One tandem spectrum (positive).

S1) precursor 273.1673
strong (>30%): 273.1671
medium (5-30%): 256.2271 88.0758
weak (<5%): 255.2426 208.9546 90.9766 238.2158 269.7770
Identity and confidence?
Composition C12H26NaO5+; not identified further. This ion alone may not settle the call. Retention 157 s.

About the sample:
Organism: Tunicata
Mass spectrometer: Q Exactive
Study design: Didemnid tunicates were collected around Algoa Bay, extracted for untargeted LC-MS/MS. The data were used for feature-based molecular networking and GNPS ion identity networking to explore natural products across tunicate species and sites.
Preparation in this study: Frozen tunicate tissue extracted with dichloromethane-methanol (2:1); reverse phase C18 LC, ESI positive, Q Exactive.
Strain: Didemnum sp - Black and cream patch
Method: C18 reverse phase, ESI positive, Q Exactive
Extract: dichloromethane-methanol (2:1)
Material: tunicate tissue
Dataset: IIN OSU South African Tunicate samples curated
